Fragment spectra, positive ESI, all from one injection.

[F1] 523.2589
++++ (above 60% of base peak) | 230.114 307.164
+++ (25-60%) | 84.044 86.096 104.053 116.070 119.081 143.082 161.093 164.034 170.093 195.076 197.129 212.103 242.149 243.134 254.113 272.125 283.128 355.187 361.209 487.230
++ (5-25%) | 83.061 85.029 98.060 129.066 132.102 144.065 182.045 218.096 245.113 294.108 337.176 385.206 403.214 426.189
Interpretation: Best ion formula, uncertain: C21H39N4O11+. A better scan would help confirm this. tR 1.5 min.
Peak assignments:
426.189 C19H28N3O8+ (loss of C2H11NO3)
361.209 C15H29N4O6+
355.187 C17H27N2O6+
283.128 C13H19N2O5+
272.125 C11H18N3O5+
254.113 C11H16N3O4+
245.113 C10H17N2O5+
243.134 C11H19N2O4+
242.149 C11H20N3O3+
230.114 C9H16N3O4+
218.096 C16H12N+
212.103 C9H14N3O3+
197.129 C10H17N2O2+
195.076 C9H11N2O3+
182.045 C8H8NO4+
170.093 C7H12N3O2+
164.034 C8H6NO3+
161.093 C6H13N2O3+
144.065 C6H10NO3+
143.082 C6H11N2O2+
132.102 C6H14NO2+
129.066 C5H9N2O2+
119.081 C4H11N2O2+
116.070 C5H10NO2+
98.060 C5H8NO+
86.096 C5H12N+
85.029 C4H5O2+
84.044 C4H6NO+
83.061 C4H7N2+

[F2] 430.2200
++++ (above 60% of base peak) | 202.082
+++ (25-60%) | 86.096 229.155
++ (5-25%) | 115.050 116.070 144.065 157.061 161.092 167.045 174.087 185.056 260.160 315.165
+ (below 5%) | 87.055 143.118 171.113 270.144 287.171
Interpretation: Small ions: 161.092 C6H13N2O3+, 157.061 C6H9N2O3+, 144.065 C6H10NO3+, 116.070 C5H10NO2+, 115.050 C4H7N2O2+, 86.096 C5H12N+. No confident formula. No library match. tR 1.5 min.

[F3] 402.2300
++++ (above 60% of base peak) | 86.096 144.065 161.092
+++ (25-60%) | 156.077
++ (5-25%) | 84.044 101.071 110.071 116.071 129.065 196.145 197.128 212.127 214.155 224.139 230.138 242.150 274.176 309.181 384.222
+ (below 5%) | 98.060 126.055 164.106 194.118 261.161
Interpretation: Small ions: 161.092 C6H13N2O3+, 144.065 C6H10NO3+, 129.065 C5H9N2O2+, 116.071 C5H10NO2+, 101.071 C4H9N2O+, 86.096 C5H12N+, 84.044 C4H6NO+. No confident formula. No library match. tR 1.5 min.

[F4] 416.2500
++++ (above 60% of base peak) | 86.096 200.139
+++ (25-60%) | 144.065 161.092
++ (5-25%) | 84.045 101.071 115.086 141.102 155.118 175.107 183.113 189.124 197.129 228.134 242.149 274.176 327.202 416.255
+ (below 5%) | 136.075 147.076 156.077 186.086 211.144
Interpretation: Best ion formula, uncertain: C18H34N5O6+. tR 1.6 min.
Peak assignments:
416.255 C18H34N5O6+ (precursor)
327.202 C15H27N4O4+ (loss of C3H7NO2)
274.176 C12H24N3O4+
242.149 C11H20N3O3+
228.134 C10H18N3O3+
211.144 C11H19N2O2+
200.139 C9H18N3O2+
197.129 C10H17N2O2+
189.124 C8H17N2O3+
186.086 C7H12N3O3+
183.113 C9H15N2O2+
175.107 C7H15N2O3+
161.092 C6H13N2O3+
156.077 C6H10N3O2+
155.118 C8H15N2O+
147.076 C5H11N2O3+
144.065 C6H10NO3+
141.102 C7H13N2O+
136.075 C8H10NO+
115.086 C5H11N2O+
101.071 C4H9N2O+
86.096 C5H12N+
84.045 C4H6NO+

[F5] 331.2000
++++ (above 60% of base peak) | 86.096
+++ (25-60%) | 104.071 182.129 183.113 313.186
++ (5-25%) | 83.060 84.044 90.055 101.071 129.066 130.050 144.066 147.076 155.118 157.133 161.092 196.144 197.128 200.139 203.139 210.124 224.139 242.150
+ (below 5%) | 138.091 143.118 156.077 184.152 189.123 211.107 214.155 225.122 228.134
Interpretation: Small ions: 161.092 C6H13N2O3+, 147.076 C5H11N2O3+, 144.066 C6H10NO3+, 130.050 C5H8NO3+, 129.066 C5H9N2O2+, 104.071 C4H10NO2+, 101.071 C4H9N2O+, 90.055 C3H8NO2+, 86.096 C5H12N+, 84.044 C4H6NO+, 83.060 C4H7N2+. No confident formula. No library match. tR 0.7 min.

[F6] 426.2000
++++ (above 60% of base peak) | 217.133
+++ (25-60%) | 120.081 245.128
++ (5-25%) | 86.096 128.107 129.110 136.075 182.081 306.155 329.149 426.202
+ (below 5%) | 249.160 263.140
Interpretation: Likely Pro-Phe-Tyr, O=C(O)C(Cc1ccc(O)cc1)NC(=O)C(Cc1ccccc1)NC(=O)C1CCCN1 or a close isomer (C23H27N3O5, [M+H]+). Likely class: Polypeptides. tR 2.2 min.
Peak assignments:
426.202 C23H28N3O5+ (precursor)
329.149 C18H21N2O4+ (loss of C5H7NO)
249.160 C14H21N2O2+
245.128 C14H17N2O2+
217.133 C13H17N2O+
182.081 C9H12NO3+
136.075 C8H10NO+
128.107 C7H14NO+
120.081 C8H10N+
86.096 C5H12N+
Possible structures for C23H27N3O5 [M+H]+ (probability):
Pro-Phe-Tyr, O=C(O)C(Cc1ccc(O)cc1)NC(=O)C(Cc1ccccc1)NC(=O)C1CCCN1, p=0.70
none of these, p=0.30

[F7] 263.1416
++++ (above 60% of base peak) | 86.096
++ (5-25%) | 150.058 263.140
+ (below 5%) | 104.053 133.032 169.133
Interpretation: Ion C11H23N2O3S+, likely [M+H]+ of C11H22N2O3S; structure open. Likely class: Carboxylic acids and derivatives. tR 1.3 min.
Peak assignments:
263.140 C11H23N2O3S+ (precursor)
169.133 C9H17N2O+ (loss of C2H6O2S)
150.058 C5H12NO2S+
133.032 C5H9O2S+
104.053 C4H10NS+
86.096 C5H12N+
Possible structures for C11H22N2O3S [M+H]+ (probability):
Leu-met, CSCCC(NC(=O)C(N)CC(C)C)C(=O)O, p=0.17
H-Ile-Met-OH, CCC(C)C(N)C(=O)NC(CCSC)C(=O)O, p=0.07
none of these, p=0.76

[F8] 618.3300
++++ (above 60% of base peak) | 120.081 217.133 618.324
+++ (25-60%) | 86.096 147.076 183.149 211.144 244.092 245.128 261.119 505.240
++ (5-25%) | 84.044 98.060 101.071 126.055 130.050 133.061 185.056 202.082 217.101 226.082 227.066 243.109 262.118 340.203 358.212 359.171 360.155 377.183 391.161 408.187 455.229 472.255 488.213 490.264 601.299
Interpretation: Small ions: 147.076 C5H11N2O3+, 130.050 C5H8NO3+, 120.081 C8H10N+, 101.071 C4H9N2O+, 86.096 C5H12N+, 84.044 C4H6NO+. No confident formula. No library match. tR 2.2 min.

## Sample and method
Species: Zea mays
Mass spectrometer: Q-Exactive
Study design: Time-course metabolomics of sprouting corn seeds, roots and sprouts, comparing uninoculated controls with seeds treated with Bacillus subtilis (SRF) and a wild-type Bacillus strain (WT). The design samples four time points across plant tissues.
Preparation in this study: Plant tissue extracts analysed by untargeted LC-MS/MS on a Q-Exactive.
Run details: material: seed; time: time point T1; treatment: uninoculated control
Dataset: Corn Time Laps II
Keywords: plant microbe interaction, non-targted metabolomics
